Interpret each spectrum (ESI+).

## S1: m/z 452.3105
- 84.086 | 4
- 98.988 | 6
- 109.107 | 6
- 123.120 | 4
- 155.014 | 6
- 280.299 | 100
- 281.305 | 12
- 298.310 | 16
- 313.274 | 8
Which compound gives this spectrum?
The ion is C22H47NO6P+. A better scan would help confirm this. Eluted at 7.0 min.

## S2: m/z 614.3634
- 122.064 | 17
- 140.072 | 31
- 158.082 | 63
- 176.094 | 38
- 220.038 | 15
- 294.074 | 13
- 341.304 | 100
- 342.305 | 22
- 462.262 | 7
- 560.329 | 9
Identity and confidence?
Best ion formula, uncertain: C28H57NO11P+. Another ion of the same compound would help confirm this. Eluted at 7.0 min.

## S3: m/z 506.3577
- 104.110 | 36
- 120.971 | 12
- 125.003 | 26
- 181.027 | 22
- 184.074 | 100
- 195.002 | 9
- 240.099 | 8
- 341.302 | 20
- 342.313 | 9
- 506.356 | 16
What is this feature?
C26H53NO6P+; most likely C26H52NO6P as [M+H]+. No structure assigned. Class: Glycerophospholipids. A better scan would help confirm this. (p = 0.84). Eluted at 7.0 min.
Peak assignments: m/z 184.074 C5H15NO4P+ | m/z 181.027 C5H10O5P+

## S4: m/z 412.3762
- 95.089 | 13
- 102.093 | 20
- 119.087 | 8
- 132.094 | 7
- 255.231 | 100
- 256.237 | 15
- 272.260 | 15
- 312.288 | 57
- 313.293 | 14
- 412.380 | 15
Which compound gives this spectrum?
The ion is C25H50NO3+. A better scan would help confirm this. Eluted at 7.1 min.

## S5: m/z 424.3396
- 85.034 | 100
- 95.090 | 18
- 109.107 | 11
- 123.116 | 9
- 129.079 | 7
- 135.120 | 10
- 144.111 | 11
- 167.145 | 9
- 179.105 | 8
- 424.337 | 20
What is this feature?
The ion is C25H46NO4+. Some main peaks are unassigned, so the spectrum may be mixed. Eluted at 7.1 min.

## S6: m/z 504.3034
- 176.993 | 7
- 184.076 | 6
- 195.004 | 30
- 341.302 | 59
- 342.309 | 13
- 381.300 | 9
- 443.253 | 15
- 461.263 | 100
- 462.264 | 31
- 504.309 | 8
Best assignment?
The ion is C23H48NNaO7P+. A better scan would help confirm this. Eluted at 7.1 min.

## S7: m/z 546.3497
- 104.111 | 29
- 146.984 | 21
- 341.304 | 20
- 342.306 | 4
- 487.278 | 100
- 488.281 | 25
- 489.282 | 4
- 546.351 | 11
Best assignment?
The ion is C26H54NNaO7P+. A better scan would help confirm this. Eluted at 7.2 min.

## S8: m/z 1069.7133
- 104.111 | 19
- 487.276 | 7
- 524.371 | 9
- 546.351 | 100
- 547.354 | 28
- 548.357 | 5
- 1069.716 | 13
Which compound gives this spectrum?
Best ion formula, uncertain: C52H108N2NaO14P2+. Another ion of the same compound would help confirm this. Some main peaks are unassigned, so the spectrum may be mixed. Eluted at 7.2 min.

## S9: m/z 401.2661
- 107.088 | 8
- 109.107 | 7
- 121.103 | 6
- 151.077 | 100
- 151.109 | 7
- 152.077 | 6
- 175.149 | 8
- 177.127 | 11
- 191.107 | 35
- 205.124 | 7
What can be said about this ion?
C25H37O4+; most likely C25H36O4 as [M+H]+. No structure assigned. Some main peaks are unassigned, so the spectrum may be mixed. Eluted at 7.3 min.

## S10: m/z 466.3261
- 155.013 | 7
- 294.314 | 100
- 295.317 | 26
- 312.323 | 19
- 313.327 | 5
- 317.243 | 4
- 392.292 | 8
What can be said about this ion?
The ion is C23H49NO6P+. A better scan would help confirm this. Eluted at 7.3 min.

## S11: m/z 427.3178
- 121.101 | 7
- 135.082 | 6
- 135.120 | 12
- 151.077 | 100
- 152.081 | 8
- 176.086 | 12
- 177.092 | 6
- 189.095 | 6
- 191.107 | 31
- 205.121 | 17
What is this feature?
Best ion formula, uncertain: C28H43O3+. Class: Prenol lipids. (p = 0.90). Eluted at 7.4 min.
Peak assignments: m/z 191.107 C12H15O2+ | m/z 177.092 C11H13O2+ | m/z 151.077 C9H11O2+ | m/z 135.082 C9H11O+ | m/z 121.101 C9H13+
Structure candidates for C28H42O3 [M+H]+, most likely first: 0.15 13'-Hydroxy-gamma-tocotrienol, CC(=CCCC(C)=CCCC(C)=CCCC1(C)CCc2cc(O)c(C)c(C)c2O1)CO | 0.05 Flabellinol, COc1c(C)cc(O)c2c1CC1C2(C)CCC2C1(C)CCC1C(C)(C)C(O)CCC12C | 0.80 not listed

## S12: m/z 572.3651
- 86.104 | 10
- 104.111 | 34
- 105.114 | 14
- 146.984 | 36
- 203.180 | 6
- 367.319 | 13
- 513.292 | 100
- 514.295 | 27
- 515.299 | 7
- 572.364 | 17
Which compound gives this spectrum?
The ion is C28H56NNaO7P+. A better scan would help confirm this. Eluted at 7.4 min.

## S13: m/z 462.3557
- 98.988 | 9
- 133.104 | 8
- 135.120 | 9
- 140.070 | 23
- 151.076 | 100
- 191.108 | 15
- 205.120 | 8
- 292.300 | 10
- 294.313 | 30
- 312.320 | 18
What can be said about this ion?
Best ion formula, uncertain: C28H48NO4+. (p = 0.88). Eluted at 7.4 min.
Peak assignments: m/z 191.108 C12H15O2+ | m/z 151.076 C9H11O2+

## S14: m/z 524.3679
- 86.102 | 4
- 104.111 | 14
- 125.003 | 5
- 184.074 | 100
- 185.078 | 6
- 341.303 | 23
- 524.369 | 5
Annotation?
The ion is C26H55NO7P+. Class: Glycerophospholipids. A better scan would help confirm this. (p = 0.98). Eluted at 7.4 min.
Peak assignments: m/z 524.369 precursor | m/z 184.074 C5H15NO4P+

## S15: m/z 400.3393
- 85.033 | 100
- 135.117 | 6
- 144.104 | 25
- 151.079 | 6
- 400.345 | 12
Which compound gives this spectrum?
Best ion formula, uncertain: C23H46NO4+. Some main peaks are unassigned, so the spectrum may be mixed. Eluted at 7.4 min.

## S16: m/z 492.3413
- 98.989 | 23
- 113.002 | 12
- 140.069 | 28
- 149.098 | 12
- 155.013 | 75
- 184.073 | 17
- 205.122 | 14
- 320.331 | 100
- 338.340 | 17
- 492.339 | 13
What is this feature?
Best ion formula, uncertain: C25H51NO6P+. Eluted at 7.5 min.

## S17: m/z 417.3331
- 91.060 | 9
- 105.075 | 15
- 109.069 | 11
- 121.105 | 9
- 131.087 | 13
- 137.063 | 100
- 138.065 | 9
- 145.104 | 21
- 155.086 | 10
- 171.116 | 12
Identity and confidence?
Best ion formula, uncertain: C27H45O3+. A better scan would help confirm this. Some main peaks are unassigned, so the spectrum may be mixed. Eluted at 7.7 min.

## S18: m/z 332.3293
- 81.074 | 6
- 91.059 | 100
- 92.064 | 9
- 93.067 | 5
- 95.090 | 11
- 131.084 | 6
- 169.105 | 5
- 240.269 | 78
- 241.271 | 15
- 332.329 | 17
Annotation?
Best ion formula, uncertain: C23H42N+. A better scan would help confirm this. Some main peaks are unassigned, so the spectrum may be mixed. Eluted at 7.7 min.

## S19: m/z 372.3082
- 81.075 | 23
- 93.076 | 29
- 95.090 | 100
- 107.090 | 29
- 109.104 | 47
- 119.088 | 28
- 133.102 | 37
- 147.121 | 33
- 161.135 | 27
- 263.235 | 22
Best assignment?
The ion is C21H42NO4+. A better scan would help confirm this. Some main peaks are unassigned, so the spectrum may be mixed. Eluted at 7.8 min.

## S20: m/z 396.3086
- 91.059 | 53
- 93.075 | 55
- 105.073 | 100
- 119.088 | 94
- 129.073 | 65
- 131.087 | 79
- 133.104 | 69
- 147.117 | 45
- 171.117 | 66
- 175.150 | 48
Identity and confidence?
The ion is C23H42NO4+. A better scan would help confirm this. Some main peaks are unassigned, so the spectrum may be mixed. Eluted at 7.8 min.

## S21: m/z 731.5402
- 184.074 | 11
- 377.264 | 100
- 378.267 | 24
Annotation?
The ion is C42H76NaO8+. A better scan would help confirm this. Eluted at 7.8 min.

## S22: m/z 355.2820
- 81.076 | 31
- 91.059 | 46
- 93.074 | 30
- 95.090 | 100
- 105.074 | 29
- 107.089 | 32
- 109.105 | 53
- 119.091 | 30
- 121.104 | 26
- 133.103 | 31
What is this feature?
Best ion formula, uncertain: C21H39O4+. Another ion of the same compound would help confirm this. Some main peaks are unassigned, so the spectrum may be mixed. Eluted at 7.9 min.

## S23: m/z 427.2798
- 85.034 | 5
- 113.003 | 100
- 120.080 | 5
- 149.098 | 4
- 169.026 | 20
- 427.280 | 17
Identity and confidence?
The ion is C25H40NaO4+. Another ion of the same compound would help confirm this. Some main peaks are unassigned, so the spectrum may be mixed. Eluted at 8.0 min.

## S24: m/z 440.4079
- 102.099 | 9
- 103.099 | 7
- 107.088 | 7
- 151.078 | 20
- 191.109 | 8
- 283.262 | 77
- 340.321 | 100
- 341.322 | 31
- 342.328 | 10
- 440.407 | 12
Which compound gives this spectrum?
Best ion formula, uncertain: C27H54NO3+. A better scan would help confirm this. Eluted at 8.0 min.

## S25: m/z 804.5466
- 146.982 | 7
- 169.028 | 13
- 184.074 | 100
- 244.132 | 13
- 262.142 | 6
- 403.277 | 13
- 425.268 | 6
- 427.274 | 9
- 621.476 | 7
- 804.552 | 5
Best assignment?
C46H79NO8P+; most likely C46H78NO8P as [M+H]+. No structure assigned. Class: Glycerophospholipids. A better scan would help confirm this. (p = 0.91). Eluted at 8.1 min.
Peak assignments: m/z 804.552 precursor | m/z 425.268 C20H42O7P+ | m/z 244.132 C8H23NO5P+ | m/z 184.074 C5H15NO4P+

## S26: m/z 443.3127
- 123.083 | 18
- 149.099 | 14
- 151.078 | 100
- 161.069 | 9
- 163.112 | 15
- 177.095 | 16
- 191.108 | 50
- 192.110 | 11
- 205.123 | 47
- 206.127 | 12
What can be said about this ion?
Best ion formula, uncertain: C28H43O4+. A better scan would help confirm this. Some main peaks are unassigned, so the spectrum may be mixed. Eluted at 8.1 min.

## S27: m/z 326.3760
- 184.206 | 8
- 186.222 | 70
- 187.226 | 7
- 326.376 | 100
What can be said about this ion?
Tentative formulas, best first: C22H48N+, score 0.81. Assuming C22H48N+: assigned ions: 186.222 C12H28N+, 184.206 C12H26N+. Eluted at 8.1 min.

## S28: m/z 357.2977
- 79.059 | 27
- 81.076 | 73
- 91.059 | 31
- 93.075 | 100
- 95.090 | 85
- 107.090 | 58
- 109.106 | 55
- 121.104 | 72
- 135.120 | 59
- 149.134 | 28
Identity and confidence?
The ion is C21H41O4+. Some main peaks are unassigned, so the spectrum may be mixed. Eluted at 8.3 min.

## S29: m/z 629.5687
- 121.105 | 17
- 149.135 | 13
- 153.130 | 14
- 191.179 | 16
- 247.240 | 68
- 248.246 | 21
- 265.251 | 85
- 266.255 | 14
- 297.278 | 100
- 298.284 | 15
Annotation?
Unassigned. Eluted at 8.5 min.

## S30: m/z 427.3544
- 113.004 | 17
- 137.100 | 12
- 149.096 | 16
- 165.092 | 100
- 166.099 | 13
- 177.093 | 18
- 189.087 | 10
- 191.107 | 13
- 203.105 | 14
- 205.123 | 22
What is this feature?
C29H47O2+; most likely C29H46O2 as [M+H]+. No structure assigned. Class: Prenol lipids. (p = 0.82). Eluted at 8.5 min.
Peak assignments: m/z 205.123 C13H17O2+ | m/z 191.107 C12H15O2+ | m/z 166.099 C10H14O2+• | m/z 165.092 C10H13O2+ | m/z 149.096 C10H13O+
Structure candidates for C29H46O2 [M+H]+, most likely first: 0.09 CC(C)=CCCC(C)=CCCC(C)CCCC1(C)CCc2c(C)c(O)c(C)c(C)c2O1 | 0.04 CC(C)=CCCC(C)CCCC(C)=CCCC1(C)CCc2c(C)c(O)c(C)c(C)c2O1 (in silico) | 0.87 not listed

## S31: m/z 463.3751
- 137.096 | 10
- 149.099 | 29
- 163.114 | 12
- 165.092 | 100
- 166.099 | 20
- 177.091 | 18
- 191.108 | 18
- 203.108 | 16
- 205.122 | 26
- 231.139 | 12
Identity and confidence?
C29H51O4+; most likely C29H50O4 as [M+H]+. No structure assigned. A better scan would help confirm this. (p = 0.73). Eluted at 8.5 min.
Peak assignments: m/z 231.139 C15H19O2+ | m/z 203.108 C13H15O2+ | m/z 191.108 C12H15O2+ | m/z 166.099 C10H14O2+• | m/z 165.092 C10H13O2+ | m/z 163.114 C11H15O+ | m/z 137.096 C9H13O+

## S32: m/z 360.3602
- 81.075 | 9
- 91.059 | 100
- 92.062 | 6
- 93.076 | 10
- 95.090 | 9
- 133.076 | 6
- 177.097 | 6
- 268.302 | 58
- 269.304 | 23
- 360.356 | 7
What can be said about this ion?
The ion is C25H46N+. A better scan would help confirm this. Some main peaks are unassigned, so the spectrum may be mixed. Eluted at 8.7 min.

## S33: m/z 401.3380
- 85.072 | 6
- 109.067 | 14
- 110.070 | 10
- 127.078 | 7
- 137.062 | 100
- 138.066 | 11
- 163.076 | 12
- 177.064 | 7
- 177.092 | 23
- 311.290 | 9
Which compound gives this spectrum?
Best ion formula, uncertain: C27H45O2+. A better scan would help confirm this. Some main peaks are unassigned, so the spectrum may be mixed. Eluted at 8.7 min.

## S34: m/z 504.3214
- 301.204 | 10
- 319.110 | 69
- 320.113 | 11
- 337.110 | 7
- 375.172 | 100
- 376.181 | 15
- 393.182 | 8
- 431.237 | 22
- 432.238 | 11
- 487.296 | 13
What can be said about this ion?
Best ion formula, uncertain: C29H47NO4P+. Eluted at 8.8 min.

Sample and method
Source: Mus musculus
Acquired on: maXis 4G
Extract: methanol-water (7:3)
Treatment: taurocholic acid gavage
Material: colon
Study: Bile acids gavage experiment
Accession: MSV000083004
